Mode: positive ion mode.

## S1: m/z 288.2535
81.070	24 <C6H9+>
83.086	14 <C6H11+>
95.086	42 <C7H11+>
109.101	15 <C8H13+>
121.101	15 <C9H13+>
133.101	17 <C10H13+>
161.133	31
179.143	21
196.170	30
214.180	55 <C12H24NO2+ (loss of C4H10O)>
226.216	25 <C14H28NO+ (loss of C2H6O2)>
235.169	19
271.191	32
288.254	100 <C16H34NO3+ (precursor)>
Call: Ion C16H34NO3+, likely [M+H]+ of C16H33NO3; structure open. Retention time: 6.8 min.

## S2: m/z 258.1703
89.060	32 <C4H9O2+>
91.054	2
107.086	13 <C8H11+>
109.065	6 <C7H9O+>
133.086	17 <C6H13O3+>
135.081	100 <C9H11O+>
153.091	6 <C9H13O2+>
161.096	4 <C11H13O+ (loss of C2H11NO3)>
179.107	42 <C11H15O2+ (loss of C2H9NO2)>
195.194	6
223.133	2
223.189	3
241.144	31 <C13H21O4+ (loss of NH3)>
241.199	33
Call: Tentatively 2-[2-[2-(3-methylphenoxy)ethoxy]ethoxy]ethanol, Cc1cccc(OCCOCCOCCO)c1 or a related isomer (C13H20O4, [M+NH4]+). Retention time: 6.7 min.
Chance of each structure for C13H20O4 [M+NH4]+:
2-[2-[2-(3-methylphenoxy)ethoxy]ethoxy]ethanol, Cc1cccc(OCCOCCOCCO)c1 (27%)
2-[2-[2-(4-methylphenoxy)ethoxy]ethoxy]ethanol, Cc1ccc(OCCOCCOCCO)cc1 (10%)
2-[2-[2-(2-methylphenoxy)ethoxy]ethoxy]ethanol, Cc1ccccc1OCCOCCOCCO (4%)
not listed (59%)

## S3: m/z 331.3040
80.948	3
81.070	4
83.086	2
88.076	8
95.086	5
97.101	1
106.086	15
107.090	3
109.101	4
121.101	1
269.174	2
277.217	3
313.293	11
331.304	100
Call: Ion formula C19H40NO3+; adduct and structure open. The selected precursor is its M+1 isotope peak. Retention time: 6.8 min.

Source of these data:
Source given for the study: Ocean Environmental Samples
Acquired on: Q Exactive
Run details: method: Q Exactive
Study: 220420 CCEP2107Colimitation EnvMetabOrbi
Tags: Ocean
